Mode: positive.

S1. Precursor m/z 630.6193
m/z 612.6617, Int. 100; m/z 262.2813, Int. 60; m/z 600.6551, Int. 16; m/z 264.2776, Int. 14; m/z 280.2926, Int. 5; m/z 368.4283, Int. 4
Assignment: Ion formula probably C42H80NO2+. A better scan would help confirm this. Much of the strong signal is not assigned to this ion. RT = 1478 s

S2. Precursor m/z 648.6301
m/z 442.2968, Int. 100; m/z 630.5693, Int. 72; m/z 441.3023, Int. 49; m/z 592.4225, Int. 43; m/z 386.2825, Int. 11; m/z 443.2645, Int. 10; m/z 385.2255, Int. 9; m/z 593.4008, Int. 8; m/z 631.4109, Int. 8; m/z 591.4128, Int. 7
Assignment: The ion is C42H82NO3+. A better scan would help confirm this. RT = 1479 s

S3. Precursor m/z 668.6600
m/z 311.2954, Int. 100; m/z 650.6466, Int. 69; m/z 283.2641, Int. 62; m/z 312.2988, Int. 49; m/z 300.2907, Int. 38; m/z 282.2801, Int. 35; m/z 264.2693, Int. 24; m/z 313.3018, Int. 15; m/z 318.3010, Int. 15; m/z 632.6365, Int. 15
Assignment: Probably Cer 42:0;O3, C42H85NO4, as [M+H]+. RT = 1492 s.
Annotated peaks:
264.2693 C18H34N+
282.2801 C18H36NO+
283.2641 C18H35O2+
300.2907 C18H38NO2+
311.2954 C20H39O2+
318.3010 C18H40NO3+
632.6365 C42H82NO2+
650.6466 C42H84NO3+

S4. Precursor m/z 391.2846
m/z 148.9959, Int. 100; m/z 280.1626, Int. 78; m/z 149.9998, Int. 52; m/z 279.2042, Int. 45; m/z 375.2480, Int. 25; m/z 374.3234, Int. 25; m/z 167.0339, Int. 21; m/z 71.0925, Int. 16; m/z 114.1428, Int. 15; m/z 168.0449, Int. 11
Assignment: Ion formula probably C24H39O4+. Much of the strong signal is not assigned to this ion. RT = 1493 s

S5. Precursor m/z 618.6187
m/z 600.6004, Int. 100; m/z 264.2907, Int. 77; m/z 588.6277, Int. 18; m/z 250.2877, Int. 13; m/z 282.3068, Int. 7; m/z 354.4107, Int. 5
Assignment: Ion formula probably C41H80NO2+. A better scan would help confirm this. Much of the strong signal is not assigned to this ion. RT = 1495 s

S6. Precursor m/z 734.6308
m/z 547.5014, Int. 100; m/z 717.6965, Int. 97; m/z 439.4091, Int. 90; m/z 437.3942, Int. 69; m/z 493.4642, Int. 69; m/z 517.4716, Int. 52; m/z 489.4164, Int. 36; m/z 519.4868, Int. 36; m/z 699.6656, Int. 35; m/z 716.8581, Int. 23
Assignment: The ion is C45H84NO6+. A better scan would help confirm this. Much of the strong signal is not assigned to this ion. RT = 1500 s

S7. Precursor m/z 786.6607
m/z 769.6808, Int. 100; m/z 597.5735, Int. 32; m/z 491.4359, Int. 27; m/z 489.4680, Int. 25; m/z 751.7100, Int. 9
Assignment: The ion is C49H88NO6+. A better scan would help confirm this. Much of the strong signal is not assigned to this ion. RT = 1503 s

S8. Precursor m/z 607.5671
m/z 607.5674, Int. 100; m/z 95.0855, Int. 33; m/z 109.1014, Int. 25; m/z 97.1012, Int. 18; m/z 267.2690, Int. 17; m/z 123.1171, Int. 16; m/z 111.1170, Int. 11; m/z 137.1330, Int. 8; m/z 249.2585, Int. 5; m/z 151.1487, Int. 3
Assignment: The ion is C39H75O4+. Class: Glycerolipids. RT = 1503 s.
Annotated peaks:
95.0855 C7H11+
97.1012 C7H13+
109.1014 C8H13+
111.1170 C8H15+
123.1171 C9H15+
137.1330 C10H17+
151.1487 C11H19+
249.2585 C18H33+
267.2690 C18H35O+
607.5674 C39H75O4+ precursor

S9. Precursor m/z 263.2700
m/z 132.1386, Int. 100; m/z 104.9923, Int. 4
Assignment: Ion formula probably C14H35N2O2+. RT = 1503 s.
Annotated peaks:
132.1386 C7H18NO+

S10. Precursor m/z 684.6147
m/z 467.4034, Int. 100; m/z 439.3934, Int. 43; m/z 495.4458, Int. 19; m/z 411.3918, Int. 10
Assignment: The ion is C41H82NO6+. A better scan would help confirm this. Much of the strong signal is not assigned to this ion. RT = 1512 s

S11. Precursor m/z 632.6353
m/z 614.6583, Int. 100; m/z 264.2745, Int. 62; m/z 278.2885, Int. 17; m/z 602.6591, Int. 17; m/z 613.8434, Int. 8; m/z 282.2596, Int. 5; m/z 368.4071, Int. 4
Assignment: Ion formula probably C42H82NO2+. A better scan would help confirm this. Much of the strong signal is not assigned to this ion. RT = 1513 s

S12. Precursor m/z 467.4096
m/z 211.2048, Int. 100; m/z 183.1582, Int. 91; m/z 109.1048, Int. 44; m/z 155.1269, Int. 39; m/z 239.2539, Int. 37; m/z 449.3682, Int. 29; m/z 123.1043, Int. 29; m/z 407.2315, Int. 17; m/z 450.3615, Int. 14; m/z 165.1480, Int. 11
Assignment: Ion formula probably C29H55O4+. Possibly formed in the source. RT = 1514 s

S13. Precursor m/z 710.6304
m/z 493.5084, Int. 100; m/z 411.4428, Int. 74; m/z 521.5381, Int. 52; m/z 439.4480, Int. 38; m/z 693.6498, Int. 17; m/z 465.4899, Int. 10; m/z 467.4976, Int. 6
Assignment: The ion is C43H84NO6+. A better scan would help confirm this. RT = 1515 s

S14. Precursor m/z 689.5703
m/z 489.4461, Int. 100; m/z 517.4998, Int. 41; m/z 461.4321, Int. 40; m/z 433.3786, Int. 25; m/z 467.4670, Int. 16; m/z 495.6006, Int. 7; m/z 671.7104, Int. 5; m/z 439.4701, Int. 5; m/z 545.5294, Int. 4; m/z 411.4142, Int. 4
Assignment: The ion is C41H78NaO6+. A better scan would help confirm this. RT = 1516 s

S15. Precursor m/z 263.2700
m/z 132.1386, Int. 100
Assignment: Ion formula probably C14H35N2O2+. RT = 1516 s.
Annotated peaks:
132.1386 C7H18NO+

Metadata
Source: Homo sapiens
MS platform: LTQ Velos ETD
Study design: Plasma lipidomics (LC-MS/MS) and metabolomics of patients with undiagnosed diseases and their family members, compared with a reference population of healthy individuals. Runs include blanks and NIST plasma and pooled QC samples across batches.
Method: LC-MS/MS lipidomics, positive mode
Material: blood plasma
Data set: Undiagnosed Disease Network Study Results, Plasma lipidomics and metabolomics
